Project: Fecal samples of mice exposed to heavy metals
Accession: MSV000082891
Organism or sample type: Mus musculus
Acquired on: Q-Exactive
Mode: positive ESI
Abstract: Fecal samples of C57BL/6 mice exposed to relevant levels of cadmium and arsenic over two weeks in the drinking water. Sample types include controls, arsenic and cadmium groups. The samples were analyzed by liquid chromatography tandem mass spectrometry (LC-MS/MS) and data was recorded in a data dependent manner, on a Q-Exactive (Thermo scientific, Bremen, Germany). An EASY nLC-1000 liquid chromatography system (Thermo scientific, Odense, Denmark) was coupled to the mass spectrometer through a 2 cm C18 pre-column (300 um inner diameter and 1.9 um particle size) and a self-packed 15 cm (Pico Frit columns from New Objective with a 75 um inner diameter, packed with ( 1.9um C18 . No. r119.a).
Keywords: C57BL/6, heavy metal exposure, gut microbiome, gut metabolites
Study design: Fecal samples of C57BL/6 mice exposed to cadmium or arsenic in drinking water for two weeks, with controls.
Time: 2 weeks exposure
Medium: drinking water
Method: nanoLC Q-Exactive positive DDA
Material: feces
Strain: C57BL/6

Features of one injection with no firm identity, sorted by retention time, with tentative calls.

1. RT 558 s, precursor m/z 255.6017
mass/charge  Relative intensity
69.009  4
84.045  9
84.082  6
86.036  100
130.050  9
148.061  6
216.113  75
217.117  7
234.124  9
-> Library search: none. Formula: undetermined.

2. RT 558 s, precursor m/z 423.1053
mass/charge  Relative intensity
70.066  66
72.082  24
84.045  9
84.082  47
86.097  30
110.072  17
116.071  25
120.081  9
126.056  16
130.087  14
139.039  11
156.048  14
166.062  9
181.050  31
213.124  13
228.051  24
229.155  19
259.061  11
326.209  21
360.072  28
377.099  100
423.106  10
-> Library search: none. Formula: undetermined. Small ions: 130.087 C6H12NO2+, 126.056 C6H8NO2+, 120.081 C8H10N+, 116.071 C5H10NO2+, 110.072 C5H8N3+, 86.097 C5H12N+, 84.082 C5H10N+, 84.045 C4H6NO+, 72.082 C4H10N+, 70.066 C4H8N+. Possible markers: 110.072 (histidine immonium), 86.097 (leucine or isoleucine immonium), 84.082 (lysine or pipecolate immonium).

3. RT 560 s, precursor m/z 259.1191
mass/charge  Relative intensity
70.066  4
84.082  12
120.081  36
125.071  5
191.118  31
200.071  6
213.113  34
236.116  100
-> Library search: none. Formula: undetermined. Neutral losses: CH2O2 to 213.113. Small ions: 120.081 C8H10N+, 84.082 C5H10N+. Possible markers: 120.081 (phenylalanine immonium).

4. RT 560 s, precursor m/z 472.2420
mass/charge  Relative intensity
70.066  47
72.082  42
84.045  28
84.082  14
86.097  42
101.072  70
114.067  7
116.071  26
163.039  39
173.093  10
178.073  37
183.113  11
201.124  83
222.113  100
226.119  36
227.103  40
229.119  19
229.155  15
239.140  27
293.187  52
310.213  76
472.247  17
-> Ion C25H34N3O6+, likely [M+H]+ of C25H33N3O6; structure open. Confidence 0.97.
Candidates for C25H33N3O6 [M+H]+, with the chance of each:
  O=C(C=Cc1ccc(O)c(O)c1)NCCCCNCCCNC(=O)CCc1ccc(O)c(O)c1 (0.19)
  NCCCCN(CCCNC(=O)CCc1ccc(O)c(O)c1)C(=O)C=Cc1ccc(O)c(O)c1 (in silico) (0.05)
  not listed (0.76)
Peaks:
  m/z 70.066 C4H8N+
  m/z 72.082 C4H10N+
  m/z 84.045 C4H6NO+
  m/z 84.082 C5H10N+
  m/z 86.097 C5H12N+
  m/z 101.072 C4H9N2O+
  m/z 114.067 C4H8N3O+
  m/z 116.071 C5H10NO2+
  m/z 163.039 C9H7O3+
  m/z 173.093 C7H13N2O3+
  m/z 178.073 C6H12NO5+
  m/z 183.113 C9H15N2O2+
  m/z 201.124 C9H17N2O3+
  m/z 222.113 C12H16NO3+
  m/z 226.119 C10H16N3O3+
  m/z 227.103 C10H15N2O4+
  m/z 229.119 C10H17N2O4+
  m/z 229.155 C11H21N2O3+
  m/z 239.140 C12H19N2O3+
  m/z 293.187 C16H25N2O3+
  m/z 310.213 C16H28N3O3+
  m/z 472.247 C25H34N3O6+ precursor

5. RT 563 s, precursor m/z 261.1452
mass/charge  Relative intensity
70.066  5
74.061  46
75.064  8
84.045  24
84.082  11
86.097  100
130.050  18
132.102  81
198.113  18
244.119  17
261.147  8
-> Tentatively 2-[[(4S)-4-amino-4-carboxybutanoyl]amino]hexanoic acid, CCCCC(NC(=O)CCC(N)C(=O)O)C(=O)O or a related isomer (C11H20N2O5, [M+H]+). Class: Carboxylic acids and derivatives. Confidence 0.51.
Candidates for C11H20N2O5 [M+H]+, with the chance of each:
  gamma-Glutamylleucine, CC(C)CC(NC(=O)CCC(N)C(=O)O)C(=O)O (0.30)
  gamma-Glu-Ile, CCC(C)C(NC(=O)CCC(N)C(=O)O)C(=O)O (0.15)
  2-[[(4S)-4-amino-4-carboxybutanoyl]amino]hexanoic acid, CCCCC(NC(=O)CCC(N)C(=O)O)C(=O)O (0.08)
  not listed (0.47)
Peaks:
  m/z 70.066 C4H8N+
  m/z 74.061 C3H8NO+
  m/z 84.045 C4H6NO+
  m/z 84.082 C5H10N+
  m/z 86.097 C5H12N+
  m/z 130.050 C5H8NO3+
  m/z 132.102 C6H14NO2+
  m/z 198.113 C10H16NO3+ (loss of CH5NO2)
  m/z 244.119 C11H18NO5+ (loss of NH3)
  m/z 261.147 C11H21N2O5+ precursor

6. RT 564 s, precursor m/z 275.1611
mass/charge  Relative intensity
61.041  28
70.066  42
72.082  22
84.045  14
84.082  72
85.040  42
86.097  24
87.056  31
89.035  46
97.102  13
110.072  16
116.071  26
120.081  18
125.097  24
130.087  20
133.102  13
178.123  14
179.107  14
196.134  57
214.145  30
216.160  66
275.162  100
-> Tentative composition C12H23N2O5+. Confidence 0.56.
Peaks:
  m/z 70.066 C4H8N+
  m/z 72.082 C4H10N+
  m/z 84.045 C4H6NO+
  m/z 84.082 C5H10N+
  m/z 85.040 C3H5N2O+
  m/z 86.097 C5H12N+
  m/z 87.056 C3H7N2O+
  m/z 89.035 C2H5N2O2+
  m/z 97.102 C7H13+
  m/z 116.071 C5H10NO2+
  m/z 120.081 C8H10N+
  m/z 125.097 C8H13O+
  m/z 130.087 C6H12NO2+
  m/z 133.102 C10H13+
  m/z 178.123 C11H16NO+ (loss of CH7NO4)
  m/z 179.107 C11H15O2+ (loss of CH8N2O3)
  m/z 196.134 C11H18NO2+ (loss of CH5NO3)
  m/z 214.145 C11H20NO3+ (loss of CH3NO2)
  m/z 216.160 C11H22NO3+ (loss of CHNO2)
  m/z 275.162 C12H23N2O5+ precursor

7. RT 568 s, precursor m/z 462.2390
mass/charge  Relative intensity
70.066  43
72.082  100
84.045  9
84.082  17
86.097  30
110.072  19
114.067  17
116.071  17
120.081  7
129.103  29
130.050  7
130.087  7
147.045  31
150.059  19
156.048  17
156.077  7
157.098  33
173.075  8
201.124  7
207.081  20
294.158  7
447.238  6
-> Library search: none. Formula: undetermined. Small ions: 156.077 C6H10N3O2+, 130.050 C5H8NO3+, 120.081 C8H10N+, 116.071 C5H10NO2+, 114.067 C4H8N3O+, 110.072 C5H8N3+, 86.097 C5H12N+, 84.082 C5H10N+, 84.045 C4H6NO+, 72.082 C4H10N+, 70.066 C4H8N+. Possible markers: 110.072 (histidine immonium), 86.097 (leucine or isoleucine immonium), 84.082 (lysine or pipecolate immonium).

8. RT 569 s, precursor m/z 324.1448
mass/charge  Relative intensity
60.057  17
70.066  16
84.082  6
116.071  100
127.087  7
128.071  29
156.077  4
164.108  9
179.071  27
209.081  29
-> Ion C16H22NO6+, likely [M+H]+ of C16H21NO6; structure open. Class: Carboxylic acids and derivatives. Confidence 0.79.
Peaks:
  m/z 70.066 C4H8N+
  m/z 84.082 C5H10N+
  m/z 116.071 C5H10NO2+
  m/z 128.071 C6H10NO2+
  m/z 164.108 C10H14NO+
  m/z 179.071 C10H11O3+
  m/z 209.081 C11H13O4+

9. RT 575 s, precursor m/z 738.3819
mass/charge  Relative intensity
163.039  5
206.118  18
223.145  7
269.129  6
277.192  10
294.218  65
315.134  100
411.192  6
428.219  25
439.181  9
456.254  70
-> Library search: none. Tentative formulas, best first: C36H56N3O13+ 0.09.

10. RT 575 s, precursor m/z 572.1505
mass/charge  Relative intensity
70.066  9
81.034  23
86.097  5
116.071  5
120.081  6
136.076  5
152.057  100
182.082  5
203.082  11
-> Tentatively Cc1cn(C2CC(O)C(COP(=O)(O)OC3CC(n4cnc5c(=O)[nH]c(N)nc54)OC3CO)O2)c(=O)[nH]c1=O or a related isomer (C20H26N7O11P, [M+H]+). Class: Pyrimidine nucleotides. Confidence 0.51.
Candidates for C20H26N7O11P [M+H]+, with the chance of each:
  Cc1cn(C2CC(O)C(COP(=O)(O)OC3CC(n4cnc5c(=O)[nH]c(N)nc54)OC3CO)O2)c(=O)[nH]c1=O (0.14)
  Cc1cn(C2CC(OP(=O)(O)OCC3OC(n4cnc5c(=O)[nH]c(N)nc54)CC3O)C(CO)O2)c(=O)[nH]c1=O (0.13)
  not listed (0.73)
Peaks:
  m/z 70.066 C4H8N+
  m/z 81.034 C5H5O+
  m/z 86.097 C5H12N+
  m/z 116.071 C5H10NO2+
  m/z 120.081 C8H10N+

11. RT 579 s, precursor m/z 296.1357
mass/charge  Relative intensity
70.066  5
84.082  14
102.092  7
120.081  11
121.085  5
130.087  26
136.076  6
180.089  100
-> Tentative composition C12H18N5O4+. Class: Purine nucleosides. Confidence 0.59.
Peaks:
  m/z 70.066 C4H8N+
  m/z 84.082 C5H10N+
  m/z 102.092 C5H12NO+
  m/z 120.081 C8H10N+
  m/z 130.087 C6H12NO2+
  m/z 136.076 C8H10NO+
  m/z 180.089 C7H10N5O+

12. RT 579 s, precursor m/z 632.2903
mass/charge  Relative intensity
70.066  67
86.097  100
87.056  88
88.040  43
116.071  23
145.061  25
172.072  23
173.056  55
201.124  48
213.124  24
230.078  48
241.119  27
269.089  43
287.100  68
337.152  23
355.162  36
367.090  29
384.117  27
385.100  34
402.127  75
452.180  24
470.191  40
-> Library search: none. Formula: undetermined. Small ions: 173.056 C6H9N2O4+, 172.072 C6H10N3O3+, 145.061 C5H9N2O3+, 116.071 C5H10NO2+, 88.040 C3H6NO2+, 87.056 C3H7N2O+, 86.097 C5H12N+, 70.066 C4H8N+. Possible markers: 70.066 (proline immonium).

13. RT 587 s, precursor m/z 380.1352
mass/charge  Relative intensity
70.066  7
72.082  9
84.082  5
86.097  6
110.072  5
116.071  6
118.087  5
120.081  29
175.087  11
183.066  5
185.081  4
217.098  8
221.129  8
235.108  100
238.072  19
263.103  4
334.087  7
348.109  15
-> Tentative composition C18H22NO8+. Another ion of the same compound would help confirm this. Some main peaks are unassigned, so the spectrum may be mixed.

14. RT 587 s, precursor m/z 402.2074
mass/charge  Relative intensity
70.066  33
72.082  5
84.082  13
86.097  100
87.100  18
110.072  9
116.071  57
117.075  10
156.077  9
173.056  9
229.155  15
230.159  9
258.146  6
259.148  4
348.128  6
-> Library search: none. Tentative formulas, best first: C18H32N3O5S+ 0.33. Small ions: 173.056 C6H9N2O4+, 156.077 C6H10N3O2+, 116.071 C5H10NO2+, 110.072 C5H8N3+, 86.097 C5H12N+, 84.082 C5H10N+, 70.066 C4H8N+. Possible markers: 86.097 (leucine or isoleucine immonium), 70.066 (proline immonium).

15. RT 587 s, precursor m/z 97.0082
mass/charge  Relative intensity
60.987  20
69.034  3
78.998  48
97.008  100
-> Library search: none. Formula: undetermined. Neutral losses: H2O to 78.998, 2 H2O to 60.987.

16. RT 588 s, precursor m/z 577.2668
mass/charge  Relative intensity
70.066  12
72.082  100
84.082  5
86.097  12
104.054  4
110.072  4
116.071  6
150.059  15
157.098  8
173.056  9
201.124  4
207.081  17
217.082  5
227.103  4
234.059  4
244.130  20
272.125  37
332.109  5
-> Ion C23H41N6O9S+, likely [M+H]+ of C23H40N6O9S; structure open. Confidence 0.84.
Peaks:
  m/z 70.066 C4H8N+
  m/z 72.082 C4H10N+
  m/z 84.082 C5H10N+
  m/z 86.097 C5H12N+
  m/z 104.054 C4H10NS+
  m/z 110.072 C5H8N3+
  m/z 116.071 C5H10NO2+
  m/z 150.059 C5H12NO2S+
  m/z 157.098 C7H13N2O2+
  m/z 173.056 C6H9N2O4+
  m/z 201.124 C9H17N2O3+
  m/z 217.082 C8H13N2O5+
  m/z 227.103 C10H15N2O4+
  m/z 244.130 C10H18N3O4+
  m/z 272.125 C11H18N3O5+

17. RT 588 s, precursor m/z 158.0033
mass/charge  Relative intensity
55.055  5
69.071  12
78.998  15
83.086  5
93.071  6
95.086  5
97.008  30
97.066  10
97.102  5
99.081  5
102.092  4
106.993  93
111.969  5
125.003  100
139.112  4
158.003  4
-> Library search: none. Formula: undetermined.

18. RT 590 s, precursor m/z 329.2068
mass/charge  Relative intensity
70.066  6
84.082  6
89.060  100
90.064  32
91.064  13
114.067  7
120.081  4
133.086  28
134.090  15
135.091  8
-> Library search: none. Formula: undetermined. Small ions: 114.067 C4H8N3O+, 89.060 C4H9O2+, 84.082 C5H10N+, 70.066 C4H8N+. Possible markers: 89.060 (polyethylene glycol unit).

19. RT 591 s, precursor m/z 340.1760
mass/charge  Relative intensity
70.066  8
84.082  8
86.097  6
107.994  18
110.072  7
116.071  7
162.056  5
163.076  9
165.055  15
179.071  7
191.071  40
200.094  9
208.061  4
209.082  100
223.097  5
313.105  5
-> Ion C17H26NO6+, likely [M+H]+ of C17H25NO6; structure open. Confidence 0.88.
Peaks:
  m/z 70.066 C4H8N+
  m/z 84.082 C5H10N+
  m/z 86.097 C5H12N+
  m/z 107.994 CH2NO5+
  m/z 116.071 C5H10NO2+
  m/z 162.056 C9H8NO2+
  m/z 163.076 C10H11O2+
  m/z 165.055 C9H9O3+
  m/z 179.071 C10H11O3+
  m/z 191.071 C11H11O3+
  m/z 208.061 C10H10NO4+
  m/z 209.082 C11H13O4+
  m/z 223.097 C12H15O4+

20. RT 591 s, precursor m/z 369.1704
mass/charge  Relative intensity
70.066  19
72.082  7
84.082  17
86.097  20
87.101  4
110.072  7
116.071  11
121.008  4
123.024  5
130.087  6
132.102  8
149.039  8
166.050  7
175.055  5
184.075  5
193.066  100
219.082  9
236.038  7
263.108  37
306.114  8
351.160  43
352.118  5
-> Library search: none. Tentative formulas, best first: C14H29N2O7S+ 0.21. Neutral losses: H2O to 351.160. Small ions: 116.071 C5H10NO2+, 110.072 C5H8N3+, 86.097 C5H12N+, 84.082 C5H10N+, 72.082 C4H10N+, 70.066 C4H8N+. Possible markers: 84.082 (lysine or pipecolate immonium), 70.066 (proline immonium).

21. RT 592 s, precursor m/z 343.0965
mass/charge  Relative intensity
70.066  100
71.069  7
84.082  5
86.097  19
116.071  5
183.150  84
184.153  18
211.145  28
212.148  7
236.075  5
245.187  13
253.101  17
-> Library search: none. Tentative formulas, best first: C14H19N2O6S+ 0.46. Small ions: 86.097 C5H12N+, 70.066 C4H8N+. Possible markers: 86.097 (leucine or isoleucine immonium), 70.066 (proline immonium).

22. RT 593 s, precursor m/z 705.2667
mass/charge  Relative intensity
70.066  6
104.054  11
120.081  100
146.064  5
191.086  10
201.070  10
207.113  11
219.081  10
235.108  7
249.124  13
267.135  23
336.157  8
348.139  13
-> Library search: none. Formula: undetermined. Small ions: 120.081 C8H10N+, 70.066 C4H8N+. Possible markers: 120.081 (phenylalanine immonium).
